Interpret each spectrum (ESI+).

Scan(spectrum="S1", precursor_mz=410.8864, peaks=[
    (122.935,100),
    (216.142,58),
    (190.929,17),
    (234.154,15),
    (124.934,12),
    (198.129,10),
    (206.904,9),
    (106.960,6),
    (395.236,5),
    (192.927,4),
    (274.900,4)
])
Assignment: Reads as inorganic or metal-containing ion. A better scan would help confirm this. Eluted at 1.2 min.

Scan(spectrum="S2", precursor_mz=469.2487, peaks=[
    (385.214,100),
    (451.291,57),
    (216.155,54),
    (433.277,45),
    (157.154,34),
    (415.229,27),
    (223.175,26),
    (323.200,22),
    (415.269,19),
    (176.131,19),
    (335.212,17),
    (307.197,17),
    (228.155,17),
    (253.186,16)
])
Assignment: Precursor loses C6H10O5 to 307.197. No formula scored well. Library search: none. Eluted at 2.4 min.

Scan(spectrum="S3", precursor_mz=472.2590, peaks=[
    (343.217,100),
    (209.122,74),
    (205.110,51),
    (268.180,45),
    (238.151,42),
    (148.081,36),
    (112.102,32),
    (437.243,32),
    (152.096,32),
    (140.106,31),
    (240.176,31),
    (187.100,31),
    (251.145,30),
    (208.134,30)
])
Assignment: Precursor loses C5H7NO3 to 343.217. No formula scored well. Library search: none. Eluted at 4.1 min.

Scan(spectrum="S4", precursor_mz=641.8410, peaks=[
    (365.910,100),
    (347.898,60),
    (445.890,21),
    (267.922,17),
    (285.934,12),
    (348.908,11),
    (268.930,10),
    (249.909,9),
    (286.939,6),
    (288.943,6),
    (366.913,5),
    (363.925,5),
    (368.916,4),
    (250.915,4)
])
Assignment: Reads as inorganic or metal-containing ion. Eluted at 4.2 min.

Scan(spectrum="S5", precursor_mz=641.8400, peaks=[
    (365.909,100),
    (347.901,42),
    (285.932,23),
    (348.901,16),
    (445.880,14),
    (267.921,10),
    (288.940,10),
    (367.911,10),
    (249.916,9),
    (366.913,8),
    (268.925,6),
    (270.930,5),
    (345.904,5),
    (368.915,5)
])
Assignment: Reads as inorganic or metal-containing ion. Eluted at 4.3 min.

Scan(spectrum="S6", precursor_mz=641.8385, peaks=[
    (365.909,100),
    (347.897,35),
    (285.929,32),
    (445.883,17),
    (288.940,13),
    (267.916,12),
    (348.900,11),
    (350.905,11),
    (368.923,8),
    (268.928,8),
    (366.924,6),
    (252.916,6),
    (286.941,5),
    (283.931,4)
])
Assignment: Reads as inorganic or metal-containing ion. Eluted at 4.8 min.

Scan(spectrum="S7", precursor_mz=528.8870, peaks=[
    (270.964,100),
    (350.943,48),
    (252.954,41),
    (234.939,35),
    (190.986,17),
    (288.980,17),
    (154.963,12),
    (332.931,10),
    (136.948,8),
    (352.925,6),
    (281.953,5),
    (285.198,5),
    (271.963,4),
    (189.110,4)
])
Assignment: Reads as inorganic or metal-containing ion. Eluted at 4.9 min.

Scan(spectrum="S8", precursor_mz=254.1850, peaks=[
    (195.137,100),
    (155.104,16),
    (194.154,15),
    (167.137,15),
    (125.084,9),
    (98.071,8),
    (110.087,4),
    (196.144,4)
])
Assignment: Ranked ion formulas (unconfirmed): C13H24N3O2+ (score 0.18, explains 61%). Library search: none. Eluted at 6.8 min.

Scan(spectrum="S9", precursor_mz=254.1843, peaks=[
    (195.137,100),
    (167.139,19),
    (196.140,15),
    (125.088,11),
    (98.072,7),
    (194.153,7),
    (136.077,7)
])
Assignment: Ranked ion formulas (unconfirmed): C13H24N3O2+ (score 0.43, explains 52%). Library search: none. Eluted at 6.9 min.

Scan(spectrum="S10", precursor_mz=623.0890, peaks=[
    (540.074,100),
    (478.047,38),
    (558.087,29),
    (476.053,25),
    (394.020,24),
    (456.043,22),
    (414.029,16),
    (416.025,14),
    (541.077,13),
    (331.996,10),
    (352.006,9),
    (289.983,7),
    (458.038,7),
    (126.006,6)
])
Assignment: Ranked ion formulas (unconfirmed): C18H29N2O18P2+ (score 0.09, explains 100%). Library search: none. Eluted at 9.6 min.

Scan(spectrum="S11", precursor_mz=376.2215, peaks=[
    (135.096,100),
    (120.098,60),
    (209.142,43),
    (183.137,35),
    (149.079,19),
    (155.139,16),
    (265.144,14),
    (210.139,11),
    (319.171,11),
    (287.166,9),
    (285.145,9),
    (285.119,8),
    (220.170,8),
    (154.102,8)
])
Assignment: No formula scored well. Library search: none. Eluted at 9.6 min.

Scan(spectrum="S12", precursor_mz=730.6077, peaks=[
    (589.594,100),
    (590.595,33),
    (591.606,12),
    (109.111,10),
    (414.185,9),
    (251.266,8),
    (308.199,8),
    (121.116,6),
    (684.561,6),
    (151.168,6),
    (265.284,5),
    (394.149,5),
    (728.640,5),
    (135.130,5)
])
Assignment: Precursor loses C2H8NO4P to 589.594. Ranked ion formulas (unconfirmed): C42H85NO6P+ (score 0.23, explains 66%). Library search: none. Eluted at 10.9 min.

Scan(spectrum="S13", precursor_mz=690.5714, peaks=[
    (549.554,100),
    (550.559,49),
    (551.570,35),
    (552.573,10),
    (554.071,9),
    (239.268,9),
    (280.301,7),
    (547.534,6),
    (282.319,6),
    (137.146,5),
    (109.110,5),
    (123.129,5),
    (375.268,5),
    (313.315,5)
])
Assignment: Precursor loses C2H8NO4P to 549.554. Ranked ion formulas (unconfirmed): C42H76NO6+ (score 0.12, explains 66%). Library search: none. Eluted at 11.7 min.

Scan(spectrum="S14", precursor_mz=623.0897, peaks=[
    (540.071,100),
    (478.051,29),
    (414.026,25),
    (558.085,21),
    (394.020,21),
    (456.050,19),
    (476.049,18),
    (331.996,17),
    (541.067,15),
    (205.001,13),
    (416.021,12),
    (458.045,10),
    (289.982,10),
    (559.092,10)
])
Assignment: Ranked ion formulas (unconfirmed): C18H29N2O18P2+ (score 0.09, explains 97%). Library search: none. Eluted at 12.7 min.

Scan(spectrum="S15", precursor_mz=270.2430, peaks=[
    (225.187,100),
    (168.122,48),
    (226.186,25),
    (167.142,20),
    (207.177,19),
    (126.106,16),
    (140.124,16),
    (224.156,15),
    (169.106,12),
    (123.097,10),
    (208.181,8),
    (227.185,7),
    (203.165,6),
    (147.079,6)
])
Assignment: Best ion formula, uncertain: C16H32NO2+. A better scan would help confirm this. Much of the strong signal is not assigned to this ion. Eluted at 12.8 min.

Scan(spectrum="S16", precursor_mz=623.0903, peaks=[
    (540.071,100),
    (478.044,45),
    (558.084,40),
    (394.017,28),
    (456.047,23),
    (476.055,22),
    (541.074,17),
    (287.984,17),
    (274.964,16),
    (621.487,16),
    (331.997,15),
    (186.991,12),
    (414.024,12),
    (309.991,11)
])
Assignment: Ranked ion formulas (unconfirmed): C18H29N2O18P2+ (score 0.15, explains 95%). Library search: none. Eluted at 13.3 min.

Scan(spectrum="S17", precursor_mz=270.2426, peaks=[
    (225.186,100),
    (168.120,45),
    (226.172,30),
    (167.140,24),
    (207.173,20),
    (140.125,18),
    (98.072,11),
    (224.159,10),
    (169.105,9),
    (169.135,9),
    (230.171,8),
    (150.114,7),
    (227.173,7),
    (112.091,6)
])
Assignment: Best ion formula, uncertain: C16H32NO2+. A better scan would help confirm this. Eluted at 13.4 min.
Peak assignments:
  225.186 C14H25O2+ (C2H7N lost)
  207.173 C14H23O+ (C2H9NO lost)

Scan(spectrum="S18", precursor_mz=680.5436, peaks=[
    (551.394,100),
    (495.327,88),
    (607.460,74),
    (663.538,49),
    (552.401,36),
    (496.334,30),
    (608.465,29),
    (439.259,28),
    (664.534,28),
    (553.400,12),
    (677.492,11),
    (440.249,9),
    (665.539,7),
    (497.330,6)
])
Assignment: Ranked ion formulas (unconfirmed): C40H74NO7+ (score 0.34, explains 80%). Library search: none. Eluted at 13.4 min.

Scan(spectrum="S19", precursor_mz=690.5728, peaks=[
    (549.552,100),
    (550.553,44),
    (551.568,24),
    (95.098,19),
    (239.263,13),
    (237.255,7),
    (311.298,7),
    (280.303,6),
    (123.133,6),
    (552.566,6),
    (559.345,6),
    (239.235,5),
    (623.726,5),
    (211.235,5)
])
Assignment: Precursor loses C2H8NO4P to 549.552. Ranked ion formulas (unconfirmed): C39H81NO6P+ (score 0.08, explains 63%). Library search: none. Eluted at 14.3 min.

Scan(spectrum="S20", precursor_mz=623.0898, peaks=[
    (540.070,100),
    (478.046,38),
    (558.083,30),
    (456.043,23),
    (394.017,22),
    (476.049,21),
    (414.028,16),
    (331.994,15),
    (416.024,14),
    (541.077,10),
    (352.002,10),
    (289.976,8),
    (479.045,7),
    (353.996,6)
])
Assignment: Ranked ion formulas (unconfirmed): C18H29N2O18P2+ (score 0.18, explains 100%). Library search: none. Eluted at 14.5 min.

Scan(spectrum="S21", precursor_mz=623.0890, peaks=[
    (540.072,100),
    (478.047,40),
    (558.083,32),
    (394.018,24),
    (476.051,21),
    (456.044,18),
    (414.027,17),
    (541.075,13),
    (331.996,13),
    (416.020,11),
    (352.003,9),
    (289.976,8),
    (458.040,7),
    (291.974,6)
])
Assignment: Ranked ion formulas (unconfirmed): C18H29N2O18P2+ (score 0.10, explains 100%). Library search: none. Eluted at 16.0 min.

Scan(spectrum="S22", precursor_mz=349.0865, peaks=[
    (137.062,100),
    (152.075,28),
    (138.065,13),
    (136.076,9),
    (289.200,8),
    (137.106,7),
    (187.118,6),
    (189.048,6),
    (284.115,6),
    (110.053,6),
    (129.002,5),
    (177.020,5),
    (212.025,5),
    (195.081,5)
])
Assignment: Ranked ion formulas (unconfirmed): C16H17N2O5S+ (score 0.38, explains 88%). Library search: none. Eluted at 18.5 min.

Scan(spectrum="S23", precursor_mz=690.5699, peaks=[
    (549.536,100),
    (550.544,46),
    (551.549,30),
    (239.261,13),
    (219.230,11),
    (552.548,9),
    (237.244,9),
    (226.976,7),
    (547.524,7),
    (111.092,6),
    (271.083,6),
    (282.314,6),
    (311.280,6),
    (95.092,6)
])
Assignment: Reads as inorganic or metal-containing ion. A better scan would help confirm this. Eluted at 20.5 min.

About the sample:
Species named by the depositors: Colostethus panamansis
MS platform: maXis
This injection: extract: ethyl acetate; setting: ventral skin; medium: R2A broth
Project: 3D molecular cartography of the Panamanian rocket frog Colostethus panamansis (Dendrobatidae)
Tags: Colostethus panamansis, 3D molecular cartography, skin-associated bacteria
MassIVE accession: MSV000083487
